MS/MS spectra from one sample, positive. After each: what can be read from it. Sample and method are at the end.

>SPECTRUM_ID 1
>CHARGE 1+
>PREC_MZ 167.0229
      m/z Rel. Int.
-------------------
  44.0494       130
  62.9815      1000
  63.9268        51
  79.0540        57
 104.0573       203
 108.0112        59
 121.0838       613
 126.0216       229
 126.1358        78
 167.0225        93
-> By mass alone: 44.0494 C2H6N+. No formula scored well. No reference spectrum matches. RT 648 s. Collision energy 35.

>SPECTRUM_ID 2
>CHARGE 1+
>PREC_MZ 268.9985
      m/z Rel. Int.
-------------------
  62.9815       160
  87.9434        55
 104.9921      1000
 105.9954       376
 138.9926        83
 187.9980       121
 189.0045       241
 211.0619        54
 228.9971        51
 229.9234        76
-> Probably not a sample metabolite as such: salt cluster ion, C6H9O6Na4+. RT 648 s. Collision energy 35.

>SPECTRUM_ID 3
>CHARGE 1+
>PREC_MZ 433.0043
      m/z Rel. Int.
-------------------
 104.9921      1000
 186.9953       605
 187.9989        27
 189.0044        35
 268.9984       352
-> Probably not a sample metabolite as such: salt cluster ion, C10H15O10Na6+. RT 648 s. Collision energy 35.

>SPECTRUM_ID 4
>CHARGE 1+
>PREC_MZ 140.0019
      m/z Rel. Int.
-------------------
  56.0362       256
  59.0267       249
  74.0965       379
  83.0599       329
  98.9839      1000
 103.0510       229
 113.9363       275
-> No formula scored well. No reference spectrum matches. RT 649 s. Collision energy 35.

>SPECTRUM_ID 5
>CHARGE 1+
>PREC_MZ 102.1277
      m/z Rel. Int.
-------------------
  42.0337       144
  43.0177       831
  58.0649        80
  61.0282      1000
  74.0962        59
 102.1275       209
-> Composition C6H16N+; not identified further. Some main peaks are unassigned, so the spectrum may be mixed. RT 650 s. Collision energy 35.

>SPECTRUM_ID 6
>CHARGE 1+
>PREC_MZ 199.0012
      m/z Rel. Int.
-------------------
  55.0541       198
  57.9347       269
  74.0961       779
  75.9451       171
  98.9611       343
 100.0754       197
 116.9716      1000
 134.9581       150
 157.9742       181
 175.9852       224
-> Probably not a sample metabolite as such: nickel adduct ion, NiC6H9N2O2+. RT 650 s. Collision energy 35.

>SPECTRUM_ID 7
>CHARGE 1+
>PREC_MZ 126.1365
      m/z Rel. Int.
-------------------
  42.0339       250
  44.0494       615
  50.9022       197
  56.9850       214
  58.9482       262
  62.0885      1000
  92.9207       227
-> No formula scored well. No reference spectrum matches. RT 651 s. Collision energy 35.

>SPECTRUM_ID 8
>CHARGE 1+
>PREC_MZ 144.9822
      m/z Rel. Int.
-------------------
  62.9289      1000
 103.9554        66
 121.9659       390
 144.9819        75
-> Reads as inorganic or metal-containing ion. RT 652 s. Collision energy 35.

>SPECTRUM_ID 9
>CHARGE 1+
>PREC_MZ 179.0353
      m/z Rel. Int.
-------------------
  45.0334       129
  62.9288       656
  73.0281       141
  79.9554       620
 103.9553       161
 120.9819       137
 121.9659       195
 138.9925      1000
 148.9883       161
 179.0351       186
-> By mass alone: 73.0281 C3H5O2+, 45.0334 C2H5O+. No formula scored well. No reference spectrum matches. RT 652 s. Collision energy 35.

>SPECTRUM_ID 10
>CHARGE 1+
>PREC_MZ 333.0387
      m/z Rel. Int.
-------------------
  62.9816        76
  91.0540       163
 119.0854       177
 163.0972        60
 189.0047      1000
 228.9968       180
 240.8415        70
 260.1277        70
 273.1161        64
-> By mass alone: 119.0854 C9H11+, 91.0540 C7H7+. Often a marker: 91.0540 (benzyl or tropylium); isomers are possible. No formula scored well. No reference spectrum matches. RT 653 s. Collision energy 35.

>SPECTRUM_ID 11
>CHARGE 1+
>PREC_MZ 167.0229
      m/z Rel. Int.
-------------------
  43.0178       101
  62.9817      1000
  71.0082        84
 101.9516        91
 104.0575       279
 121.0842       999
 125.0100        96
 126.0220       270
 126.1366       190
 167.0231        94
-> By mass alone: 43.0178 C2H3O+. No formula scored well. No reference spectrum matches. RT 653 s. Collision energy 35.

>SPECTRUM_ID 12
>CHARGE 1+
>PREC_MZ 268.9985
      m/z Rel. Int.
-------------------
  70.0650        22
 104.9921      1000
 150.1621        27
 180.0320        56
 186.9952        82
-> Probably not a sample metabolite as such: salt cluster ion, C6H9O6Na4+. RT 653 s. Collision energy 35.

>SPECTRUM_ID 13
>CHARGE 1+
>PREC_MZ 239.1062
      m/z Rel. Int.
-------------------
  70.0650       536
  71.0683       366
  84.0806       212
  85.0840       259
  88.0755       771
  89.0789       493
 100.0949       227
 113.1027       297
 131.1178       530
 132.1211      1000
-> Composition C8H19N2O4S+; not identified further. Some main peaks are unassigned, so the spectrum may be mixed. RT 655 s. Collision energy 35.

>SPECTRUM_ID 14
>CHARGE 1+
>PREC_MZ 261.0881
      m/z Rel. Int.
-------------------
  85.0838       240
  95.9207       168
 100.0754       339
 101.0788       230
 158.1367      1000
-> Composition C8H18N2NaO4S+; not identified further. Another ion of the same compound would help confirm this. Some main peaks are unassigned, so the spectrum may be mixed. RT 655 s. Collision energy 35.

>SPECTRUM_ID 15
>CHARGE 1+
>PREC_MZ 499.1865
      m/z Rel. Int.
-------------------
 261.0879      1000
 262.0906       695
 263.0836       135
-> Tentative composition C16H36N4NaO8S2+. RT 656 s. Collision energy 35.

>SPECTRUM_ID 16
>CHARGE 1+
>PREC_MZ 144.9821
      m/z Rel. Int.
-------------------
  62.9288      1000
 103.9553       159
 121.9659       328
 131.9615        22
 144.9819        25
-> Reads as inorganic or metal-containing ion. RT 657 s. Collision energy 35.

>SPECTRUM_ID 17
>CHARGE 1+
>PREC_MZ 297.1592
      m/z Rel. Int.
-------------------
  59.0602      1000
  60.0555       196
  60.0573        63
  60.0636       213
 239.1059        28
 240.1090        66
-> By mass alone: 59.0602 C2H7N2+. Tentative formulas, best first: C18H21N2O2+ (55% of fragment height). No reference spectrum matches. RT 657 s. Collision energy 35.

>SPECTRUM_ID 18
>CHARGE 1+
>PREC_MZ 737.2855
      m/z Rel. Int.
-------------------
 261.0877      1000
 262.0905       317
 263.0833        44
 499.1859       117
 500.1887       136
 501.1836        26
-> Tentative formulas, best first: C26H50N4O18P+ (100% of fragment height). Assuming C26H50N4O18P+: fragments: 500.1887 C19H35NO12P+, 261.0877 C11H18O5P+. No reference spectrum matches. RT 657 s. Collision energy 35.

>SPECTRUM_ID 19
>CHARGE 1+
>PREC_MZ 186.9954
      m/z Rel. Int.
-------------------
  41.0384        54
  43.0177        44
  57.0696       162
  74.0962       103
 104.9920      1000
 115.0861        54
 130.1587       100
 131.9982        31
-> No formula scored well. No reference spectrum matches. RT 658 s. Collision energy 35.

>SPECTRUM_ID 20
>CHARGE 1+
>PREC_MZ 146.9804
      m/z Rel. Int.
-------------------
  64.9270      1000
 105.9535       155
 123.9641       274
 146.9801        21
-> Reads as inorganic or metal-containing ion. RT 658 s. Collision energy 35.

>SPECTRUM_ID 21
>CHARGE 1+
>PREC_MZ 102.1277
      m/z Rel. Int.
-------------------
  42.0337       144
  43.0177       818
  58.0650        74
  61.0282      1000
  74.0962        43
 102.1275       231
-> Tentative composition C6H16N+. The call may need more than this one scan. Some main peaks are unassigned, so the spectrum may be mixed. RT 659 s. Collision energy 35.

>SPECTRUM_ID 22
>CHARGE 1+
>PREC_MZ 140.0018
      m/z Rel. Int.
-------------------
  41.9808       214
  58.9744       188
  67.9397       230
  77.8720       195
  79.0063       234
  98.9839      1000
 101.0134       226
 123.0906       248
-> Reads as inorganic or metal-containing ion. RT 660 s. Collision energy 35.

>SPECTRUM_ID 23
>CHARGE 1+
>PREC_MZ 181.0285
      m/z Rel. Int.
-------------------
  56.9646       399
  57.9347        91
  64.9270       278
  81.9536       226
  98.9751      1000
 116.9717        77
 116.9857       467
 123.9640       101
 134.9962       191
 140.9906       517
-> Reads as inorganic or metal-containing ion. RT 660 s. Collision energy 35.

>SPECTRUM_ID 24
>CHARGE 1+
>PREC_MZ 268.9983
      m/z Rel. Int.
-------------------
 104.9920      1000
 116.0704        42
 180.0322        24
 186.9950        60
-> Probably not a sample metabolite as such: salt cluster ion, C6H9O6Na4+. RT 660 s. Collision energy 35.

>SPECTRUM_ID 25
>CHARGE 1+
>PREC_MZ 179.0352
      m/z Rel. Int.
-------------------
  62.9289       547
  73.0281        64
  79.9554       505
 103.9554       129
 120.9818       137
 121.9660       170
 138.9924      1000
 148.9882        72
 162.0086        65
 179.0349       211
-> By mass alone: 73.0281 C3H5O2+. No formula scored well. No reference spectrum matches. RT 661 s. Collision energy 35.

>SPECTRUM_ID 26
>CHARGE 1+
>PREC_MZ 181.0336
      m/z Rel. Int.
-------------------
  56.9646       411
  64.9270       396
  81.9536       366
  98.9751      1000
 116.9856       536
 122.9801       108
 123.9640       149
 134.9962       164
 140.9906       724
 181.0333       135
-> Reads as inorganic or metal-containing ion. The spectrum may be mixed. RT 661 s. Collision energy 35.

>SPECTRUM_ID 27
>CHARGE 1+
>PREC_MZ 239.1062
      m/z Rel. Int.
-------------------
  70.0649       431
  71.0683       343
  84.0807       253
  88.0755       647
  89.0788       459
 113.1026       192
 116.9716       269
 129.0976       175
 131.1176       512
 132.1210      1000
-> Composition C8H19N2O4S+; not identified further. Some main peaks are unassigned, so the spectrum may be mixed. RT 662 s. Collision energy 35.

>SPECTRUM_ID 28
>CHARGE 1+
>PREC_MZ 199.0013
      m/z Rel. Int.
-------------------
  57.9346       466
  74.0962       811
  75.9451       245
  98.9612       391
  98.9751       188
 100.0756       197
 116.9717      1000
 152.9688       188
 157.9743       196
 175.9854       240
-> Reads as inorganic or metal-containing ion. RT 662 s. Collision energy 35.

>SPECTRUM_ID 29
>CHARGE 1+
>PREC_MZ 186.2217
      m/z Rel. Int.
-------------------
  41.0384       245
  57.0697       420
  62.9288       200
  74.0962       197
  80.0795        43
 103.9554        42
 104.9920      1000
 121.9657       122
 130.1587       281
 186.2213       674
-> Composition C12H28N+; not identified further. RT 663 s. Collision energy 35.

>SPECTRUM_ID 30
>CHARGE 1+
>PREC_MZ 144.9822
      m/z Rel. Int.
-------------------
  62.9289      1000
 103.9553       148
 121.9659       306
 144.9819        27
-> Reads as inorganic or metal-containing ion. RT 663 s. Collision energy 35.

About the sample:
Source: Homo sapiens
Mass spectrometer: Thermo Orbitrap Fusion Lumos Tribrid
Material: CAR-T cells
Health: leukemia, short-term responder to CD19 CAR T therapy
Method: HILIC positive mode
Treatment: rapamycin (mTOR inhibitor)
Sample metadata: outcome: Short term responders
Data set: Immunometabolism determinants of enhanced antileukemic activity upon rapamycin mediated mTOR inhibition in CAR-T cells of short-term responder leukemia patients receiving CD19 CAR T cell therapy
